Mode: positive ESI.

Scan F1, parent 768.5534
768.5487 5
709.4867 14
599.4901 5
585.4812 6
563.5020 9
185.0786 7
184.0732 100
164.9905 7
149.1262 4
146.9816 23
C43H79NO8P+; most likely C43H78NO8P as [M+H]+. No structure assigned. Class: Glycerophospholipids. It comes off at 6.2 min.
Fragment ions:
- m/z 184.0732 C5H15NO4P+
- m/z 563.5020 C36H67O4+
- m/z 585.4812 C38H65O4+
- m/z 768.5487 C43H79NO8P+ (precursor)

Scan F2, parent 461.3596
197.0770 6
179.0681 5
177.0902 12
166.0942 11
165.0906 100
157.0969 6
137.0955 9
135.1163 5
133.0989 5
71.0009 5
Best ion formula, uncertain: C29H49O4+. It comes off at 6.3 min.
Structure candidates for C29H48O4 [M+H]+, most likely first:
- 13'-carboxy-alpha-tocopherol, Cc1c(C)c2c(c(C)c1O)CCC(C)(CCCC(C)CCCC(C)CCCC(C)C(=O)O)O2, p=40%
- something else, p=60%
Fragment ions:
- m/z 135.1163 C10H15+
- m/z 137.0955 C9H13O+
- m/z 165.0906 C10H13O2+
- m/z 177.0902 C11H13O2+

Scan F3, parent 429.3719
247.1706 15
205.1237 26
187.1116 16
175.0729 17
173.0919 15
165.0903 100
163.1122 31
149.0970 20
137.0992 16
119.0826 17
Ion formula C29H49O2+; adduct and structure open. It comes off at 6.5 min.

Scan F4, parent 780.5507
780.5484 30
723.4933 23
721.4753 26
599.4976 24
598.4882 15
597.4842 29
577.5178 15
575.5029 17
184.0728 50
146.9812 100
A weak lead: PC 34:2, C42H80NO8P, [M+Na]+. It comes off at 6.5 min.
Fragment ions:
- m/z 146.9812 C2H5NaO4P+
- m/z 577.5178 C37H69O4+
- m/z 598.4882 C33H70NNaO4P+
- m/z 721.4753 C39H71NaO8P+
- m/z 780.5484 C42H80NNaO8P+ (precursor)

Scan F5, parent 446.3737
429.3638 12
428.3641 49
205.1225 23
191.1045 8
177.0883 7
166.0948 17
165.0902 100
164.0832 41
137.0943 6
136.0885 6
Candidate ion formulas, none certain: C25H53NO3P+ 0.16. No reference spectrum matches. It comes off at 6.6 min.

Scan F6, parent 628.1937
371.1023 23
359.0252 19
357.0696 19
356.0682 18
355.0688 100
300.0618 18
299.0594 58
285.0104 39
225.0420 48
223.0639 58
Reads as siloxane background ion. It comes off at 6.6 min.

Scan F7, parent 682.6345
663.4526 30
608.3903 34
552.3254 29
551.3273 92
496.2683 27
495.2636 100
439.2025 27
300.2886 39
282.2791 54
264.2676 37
Best ion formula, uncertain: C42H84NO5+. Some main peaks are unassigned, so the spectrum may be mixed. It comes off at 6.7 min.

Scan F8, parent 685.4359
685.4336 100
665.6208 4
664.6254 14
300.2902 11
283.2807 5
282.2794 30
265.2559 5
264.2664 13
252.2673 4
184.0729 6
Best ion formula, uncertain: C42H63NaO4P+. Another ion of the same compound would help confirm this. It comes off at 6.7 min.

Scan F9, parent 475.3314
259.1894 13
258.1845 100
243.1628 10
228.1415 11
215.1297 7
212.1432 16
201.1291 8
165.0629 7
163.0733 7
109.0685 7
Best ion formula, uncertain: C31H43N2O2+. A better scan would help confirm this. It comes off at 6.7 min.
Fragment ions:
- m/z 212.1432 C15H18N+
- m/z 258.1845 C17H24NO+

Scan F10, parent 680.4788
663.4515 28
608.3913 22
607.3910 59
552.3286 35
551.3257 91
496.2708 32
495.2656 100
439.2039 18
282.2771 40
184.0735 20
Best ion formula, uncertain: C42H67NO4P+. It comes off at 6.7 min.
Fragment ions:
- m/z 184.0735 C12H10NO+
- m/z 282.2771 C18H36NO+
- m/z 495.2656 C30H40O4P+
- m/z 551.3257 C34H48O4P+
- m/z 607.3910 C38H56O4P+
- m/z 663.4515 C42H64O4P+

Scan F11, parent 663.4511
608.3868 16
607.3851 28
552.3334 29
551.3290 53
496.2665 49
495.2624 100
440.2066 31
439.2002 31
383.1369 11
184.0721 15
Likely Tris(2,4-di-tert-butylphenyl)phosphate, CC(C)(C)c1ccc(OP(=O)(Oc2ccc(C(C)(C)C)cc2C(C)(C)C)Oc2ccc(C(C)(C)C)cc2C(C)(C)C)c(C(C)(C)C)c1 or a close isomer (C42H63O4P, [M+H]+). Class: Organic phosphoric acids and derivatives. It comes off at 6.7 min.
Structure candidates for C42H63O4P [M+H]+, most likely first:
- Tris(2,4-di-tert-butylphenyl)phosphate, CC(C)(C)c1ccc(OP(=O)(Oc2ccc(C(C)(C)C)cc2C(C)(C)C)Oc2ccc(C(C)(C)C)cc2C(C)(C)C)c(C(C)(C)C)c1, p=40%
- something else, p=60%
Fragment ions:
- m/z 383.1369 C22H24O4P+
- m/z 439.2002 C26H32O4P+
- m/z 440.2066 C26H33O4P+•
- m/z 495.2624 C30H40O4P+
- m/z 552.3334 C34H49O4P+•
- m/z 607.3851 C38H56O4P+

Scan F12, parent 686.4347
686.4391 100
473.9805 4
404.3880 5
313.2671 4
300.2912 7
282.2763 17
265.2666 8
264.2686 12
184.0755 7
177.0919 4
Best ion formula, uncertain: C36H65NO9P+. A better scan would help confirm this. It comes off at 6.8 min.
Fragment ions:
- m/z 184.0755 C12H10NO+
- m/z 264.2686 C18H34N+
- m/z 282.2763 C18H36NO+
- m/z 404.3880 C27H50NO+
- m/z 686.4391 C36H65NO9P+ (precursor)

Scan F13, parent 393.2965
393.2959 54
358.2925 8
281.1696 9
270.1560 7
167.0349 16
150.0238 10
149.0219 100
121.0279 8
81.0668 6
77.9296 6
Ion formula C22H42NaO4+; adduct and structure open. A better scan would help confirm this. It comes off at 6.8 min.

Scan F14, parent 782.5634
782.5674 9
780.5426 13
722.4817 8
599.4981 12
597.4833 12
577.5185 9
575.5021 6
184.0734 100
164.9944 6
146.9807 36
Best ion formula, uncertain: C44H81NO8P+. Class: Glycerophospholipids. It comes off at 6.9 min.
Fragment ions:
- m/z 164.9944 C4H6O5P+
- m/z 184.0734 C5H15NO4P+
- m/z 575.5021 C37H67O4+
- m/z 599.4981 C39H67O4+
- m/z 782.5674 C44H81NO8P+ (precursor)

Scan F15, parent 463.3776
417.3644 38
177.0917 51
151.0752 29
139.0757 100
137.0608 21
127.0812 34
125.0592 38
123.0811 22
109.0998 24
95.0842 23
Best ion formula, uncertain: C29H51O4+. It comes off at 7.0 min.

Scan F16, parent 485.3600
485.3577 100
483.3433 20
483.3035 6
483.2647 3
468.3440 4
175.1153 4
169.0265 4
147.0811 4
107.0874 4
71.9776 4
Best ion formula, uncertain: C29H50NaO4+. Another ion of the same compound would help confirm this. It comes off at 7.0 min.

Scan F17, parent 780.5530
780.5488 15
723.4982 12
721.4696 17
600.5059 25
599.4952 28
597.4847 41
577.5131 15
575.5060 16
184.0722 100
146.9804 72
Probably PC 36:5, C44H78NO8P, as [M+H]+. It comes off at 7.1 min.
Fragment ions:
- m/z 184.0722 C5H15NO4P+
- m/z 577.5131 C37H69O4+
- m/z 600.5059 C35H71NO4P+
- m/z 780.5488 C44H79NO8P+ (precursor)

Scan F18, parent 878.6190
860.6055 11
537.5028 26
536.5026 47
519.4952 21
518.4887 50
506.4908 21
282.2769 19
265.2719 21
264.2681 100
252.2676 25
A weak lead: Hex2Cer 34:1;O3, C46H87NO14, [M+H]+. It comes off at 7.1 min.
Fragment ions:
- m/z 252.2676 C17H34N+
- m/z 264.2681 C18H34N+
- m/z 282.2769 C18H36NO+
- m/z 506.4908 C33H64NO2+
- m/z 518.4887 C34H64NO2+
- m/z 536.5026 C34H66NO3+
- m/z 860.6055 C46H86NO13+

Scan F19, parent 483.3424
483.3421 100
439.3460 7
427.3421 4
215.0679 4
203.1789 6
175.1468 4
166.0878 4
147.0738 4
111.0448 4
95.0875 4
Best ion formula, uncertain: C29H48NaO4+. Another ion of the same compound would help confirm this. It comes off at 7.1 min.

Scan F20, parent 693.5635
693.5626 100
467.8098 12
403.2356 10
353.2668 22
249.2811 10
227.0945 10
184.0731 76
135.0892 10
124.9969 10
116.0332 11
Small ions: 116.0332 C4H6NO3+. Formula: undetermined. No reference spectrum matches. It comes off at 7.2 min.

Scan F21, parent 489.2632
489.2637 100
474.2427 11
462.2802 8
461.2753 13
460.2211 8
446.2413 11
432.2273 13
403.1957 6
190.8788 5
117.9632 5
Best ion formula, uncertain: C32H33N4O+. A better scan would help confirm this. It comes off at 7.3 min.

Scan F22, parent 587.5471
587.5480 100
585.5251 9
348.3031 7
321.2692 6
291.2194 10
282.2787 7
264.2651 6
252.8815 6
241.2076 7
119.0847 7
Best ion formula, uncertain: C36H72N2NaO2+. Another ion of the same compound would help confirm this. It comes off at 7.4 min.

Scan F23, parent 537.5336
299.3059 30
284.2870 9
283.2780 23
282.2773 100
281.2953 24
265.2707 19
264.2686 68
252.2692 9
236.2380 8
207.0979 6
[M+H]+ of C34H68N2O2; a weak lead is N-[2-(hexadecanoylamino)ethyl]hexadecanamide, CCCCCCCCCCCCCCCC(=O)NCCNC(=O)CCCCCCCCCCCCCCC or something close to it. A better scan would help confirm this. It comes off at 7.5 min.
Structure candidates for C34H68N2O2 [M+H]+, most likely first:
- N-[2-(hexadecanoylamino)ethyl]hexadecanamide, CCCCCCCCCCCCCCCC(=O)NCCNC(=O)CCCCCCCCCCCCCCC, p=70%
- something else, p=30%
Fragment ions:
- m/z 264.2686 C18H34N+
- m/z 282.2773 C18H36NO+
- m/z 299.3059 C18H39N2O+

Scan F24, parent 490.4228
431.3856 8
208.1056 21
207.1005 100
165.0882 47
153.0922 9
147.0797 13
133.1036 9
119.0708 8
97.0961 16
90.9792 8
Likely alpha-TOCHOPHERYL ACETATE, CC(=O)Oc1c(C)c(C)c2c(c1C)CCC(C)(CCCC(C)CCCC(C)CCCC(C)C)O2 or a close isomer (C31H52O3, [M+NH4]+). A better scan would help confirm this. It comes off at 7.5 min.
Structure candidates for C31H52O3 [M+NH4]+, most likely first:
- alpha-TOCHOPHERYL ACETATE, CC(=O)Oc1c(C)c(C)c2c(c1C)CCC(C)(CCCC(C)CCCC(C)CCCC(C)C)O2, p=23%
- CC(=O)Oc1c(C)c(C)c2c(c1C)CCC(C)(CCCCC(C)CCCC(C)CCC(C)C)O2, p=9%
- CCCCCCCCCCCCCCCCC1(C)CCc2c(C)c(OC(C)=O)c(C)c(C)c2O1, p=9%
- CCC(CCCC(C)CCCC(C)C)CCC1(C)CCc2c(C)c(OC(C)=O)c(C)c(C)c2O1, p=6%
- CCC(C)CCCC(C)CCCC(C)CCC1(C)CCc2c(C)c(OC(C)=O)c(C)c(C)c2O1, p=5%
- something else, p=48%
Fragment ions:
- m/z 147.0797 C10H11O+
- m/z 207.1005 C12H15O3+
- m/z 431.3856 C29H51O2+

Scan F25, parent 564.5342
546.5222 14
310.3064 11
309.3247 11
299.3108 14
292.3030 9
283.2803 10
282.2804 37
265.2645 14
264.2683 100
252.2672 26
Probably Cer 36:2;O2, C36H69NO3, as [M+H]+. It comes off at 7.5 min.
Fragment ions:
- m/z 252.2672 C17H34N+
- m/z 264.2683 C18H34N+
- m/z 546.5222 C36H68NO2+

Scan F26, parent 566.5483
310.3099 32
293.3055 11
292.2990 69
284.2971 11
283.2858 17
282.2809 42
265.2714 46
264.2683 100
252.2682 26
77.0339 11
Probably Cer 36:1;O2, C36H71NO3, as [M+H]+. A better scan would help confirm this. It comes off at 7.6 min.
Fragment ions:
- m/z 252.2682 C17H34N+
- m/z 264.2683 C18H34N+
- m/z 292.2990 C20H38N+
- m/z 310.3099 C20H40NO+

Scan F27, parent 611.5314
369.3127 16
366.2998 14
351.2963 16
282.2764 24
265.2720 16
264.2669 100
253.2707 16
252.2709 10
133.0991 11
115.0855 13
Best ion formula, uncertain: C36H71N2O5+. A better scan would help confirm this. It comes off at 7.7 min.
Fragment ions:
- m/z 115.0855 C5H11N2O+
- m/z 264.2669 C18H34N+
- m/z 282.2764 C18H36NO+
- m/z 366.2998 C22H40NO3+

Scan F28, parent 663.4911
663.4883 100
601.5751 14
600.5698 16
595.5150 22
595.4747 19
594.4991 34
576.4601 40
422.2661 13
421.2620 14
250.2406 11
Best ion formula, uncertain: C36H68N2NaO7+. The call may need more than this one scan. It comes off at 7.7 min.

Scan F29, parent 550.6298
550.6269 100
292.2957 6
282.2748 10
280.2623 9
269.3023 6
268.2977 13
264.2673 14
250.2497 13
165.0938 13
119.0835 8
Best ion formula, uncertain: C38H80N+. A better scan would help confirm this. It comes off at 7.7 min.

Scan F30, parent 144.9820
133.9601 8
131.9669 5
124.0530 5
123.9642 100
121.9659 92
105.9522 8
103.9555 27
Reads as inorganic or metal-containing ion. It comes off at 7.8 min.

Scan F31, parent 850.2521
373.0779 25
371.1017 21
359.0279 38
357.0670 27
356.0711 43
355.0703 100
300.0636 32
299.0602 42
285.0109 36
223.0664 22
Reads as siloxane background ion. It comes off at 7.9 min.

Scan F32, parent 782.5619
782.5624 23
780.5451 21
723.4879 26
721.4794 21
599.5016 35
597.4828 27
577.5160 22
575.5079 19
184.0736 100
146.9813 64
Best ion formula, uncertain: C42H82NNaO8P+. It comes off at 8.0 min.
Fragment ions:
- m/z 146.9813 C2H5NaO4P+
- m/z 184.0736 C12H10NO+
- m/z 599.5016 C39H67O4+
- m/z 723.4879 C39H73NaO8P+
- m/z 782.5624 C42H82NNaO8P+ (precursor)

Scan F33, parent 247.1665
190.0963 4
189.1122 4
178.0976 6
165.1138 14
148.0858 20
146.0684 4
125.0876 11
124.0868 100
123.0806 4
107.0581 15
Best ion formula, uncertain: C12H19N6+. The call may need more than this one scan. It comes off at 8.0 min.
Fragment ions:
- m/z 124.0868 C6H10N3+
- m/z 148.0858 C8H10N3+

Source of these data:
Source: Mus musculus
Mass spectrometer: impact
Genotype: ApoE knockout
Material: feces
Title: ApoE-Knockout Mice Hypoxia Antibiotics
Tags: Fecal, Mouse, Hypoxia
